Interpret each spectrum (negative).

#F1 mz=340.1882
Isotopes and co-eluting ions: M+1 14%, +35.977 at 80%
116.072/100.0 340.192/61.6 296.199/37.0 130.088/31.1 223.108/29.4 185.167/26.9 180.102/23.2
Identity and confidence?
Precursor loses CO2 to 296.199. Ranked ion formulas (unconfirmed): C16H26N3O5- (58% of fragment height). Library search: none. Eluted at 130 s. CE 77.

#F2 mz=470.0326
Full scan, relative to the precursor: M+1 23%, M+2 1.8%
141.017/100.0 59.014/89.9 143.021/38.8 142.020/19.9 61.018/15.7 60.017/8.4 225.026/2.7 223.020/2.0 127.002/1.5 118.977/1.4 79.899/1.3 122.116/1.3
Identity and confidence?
Reads as magnesium adduct ion (MgC18H15O12Na-). Confidence 0.59. Eluted at 530 s. CE 77.

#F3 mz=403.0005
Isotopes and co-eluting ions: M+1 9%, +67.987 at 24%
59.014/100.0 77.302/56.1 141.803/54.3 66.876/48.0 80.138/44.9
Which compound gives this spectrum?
Reads as salt cluster ion (C8H15O12PNa3-). This scan alone may not settle the call. Confidence 0.95. Eluted at 585 s. CE 77.

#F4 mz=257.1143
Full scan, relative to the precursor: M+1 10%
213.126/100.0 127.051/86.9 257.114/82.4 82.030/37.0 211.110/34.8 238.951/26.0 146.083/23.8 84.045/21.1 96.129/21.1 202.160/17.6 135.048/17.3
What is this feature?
Ion formula C11H17N2O5-; adduct and structure open. This scan alone may not settle the call. Eluted at 444 s. CE 77.

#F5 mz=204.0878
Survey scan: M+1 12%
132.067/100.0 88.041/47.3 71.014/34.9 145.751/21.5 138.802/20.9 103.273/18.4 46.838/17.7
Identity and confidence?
Likely formula C8H15NO5 ([M-H]-, ion C8H14NO5-). Confidence 0.99. Eluted at 440 s. CE 77.
Candidates for C8H15NO5 [M-H]-, with the chance of each: 10% 3-[(2,4-dihydroxy-3-methylbutanoyl)amino]propanoic acid, CC(CO)C(O)C(=O)NCCC(=O)O | 4% 3-[(2,3-dihydroxy-3-methylbutanoyl)amino]propanoic acid, CC(C)(O)C(O)C(=O)NCCC(=O)O | 86% not listed
Peak assignments: 71.014 = C3H3O2- loss of C5H11NO3 | 88.041 = C3H6NO2- loss of C5H8O3 | 132.067 = C5H10NO3- loss of C3H4O2

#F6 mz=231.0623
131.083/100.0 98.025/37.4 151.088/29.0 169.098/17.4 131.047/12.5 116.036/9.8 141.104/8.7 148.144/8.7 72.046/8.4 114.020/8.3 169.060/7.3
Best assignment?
Ion formula probably C8H11N2O6-. Confidence 0.74. The spectrum may be mixed. Eluted at 750 s. CE 77.
Peak assignments: 72.046 = C3H6NO- loss of C5H5NO5 | 98.025 = C4H4NO2- loss of C4H7NO4 | 114.020 = C4H4NO3- loss of C4H7NO3 | 116.036 = C4H6NO3- loss of C4H5NO3 | 131.047 = C4H7N2O3- loss of C4H4O3 | 131.083 = C5H11N2O2- loss of C3O4

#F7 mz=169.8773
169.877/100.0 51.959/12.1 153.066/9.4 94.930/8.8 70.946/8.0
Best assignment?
Likely inorganic or metal-containing ion. Confidence 0.65. Eluted at 679 s. CE 77.

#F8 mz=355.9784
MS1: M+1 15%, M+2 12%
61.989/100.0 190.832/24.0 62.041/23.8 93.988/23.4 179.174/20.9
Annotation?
Ranked ion formulas (unconfirmed): C14H5ClF2NO6- (51% of fragment height). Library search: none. Eluted at 1067 s. CE 77.

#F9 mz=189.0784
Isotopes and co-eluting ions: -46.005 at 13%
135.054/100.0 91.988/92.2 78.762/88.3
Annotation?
Ion formula probably C9H9N4O-. This ion alone may not settle the call. Much of the strong signal is not assigned to this ion. Eluted at 1179 s. CE 77.

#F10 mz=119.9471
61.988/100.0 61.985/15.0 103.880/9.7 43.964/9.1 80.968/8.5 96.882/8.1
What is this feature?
Likely inorganic or metal-containing ion. Confidence 0.65. Eluted at 733 s. CE 77.

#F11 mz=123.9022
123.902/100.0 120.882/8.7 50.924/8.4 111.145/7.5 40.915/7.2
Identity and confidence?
Likely inorganic or metal-containing ion. Confidence 0.65. Eluted at 299 s. CE 77.

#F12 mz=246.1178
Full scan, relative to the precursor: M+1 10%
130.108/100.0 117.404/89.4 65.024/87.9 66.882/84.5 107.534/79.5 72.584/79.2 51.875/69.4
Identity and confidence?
Ion formula C10H17N2O5-; adduct and structure open. What was isolated is the M+1 isotope of that ion. Eluted at 659 s. CE 77.

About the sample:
Source: Escherichia coli
Instrument: Thermo Orbitrap Exploris 240
Run details: treatment: untreated growth control; strain: clinical isolate; material: bacterial cell pellet; time: 2 h; sample source: E coli bacteria medium supernatant; timepoint: 2h
Title: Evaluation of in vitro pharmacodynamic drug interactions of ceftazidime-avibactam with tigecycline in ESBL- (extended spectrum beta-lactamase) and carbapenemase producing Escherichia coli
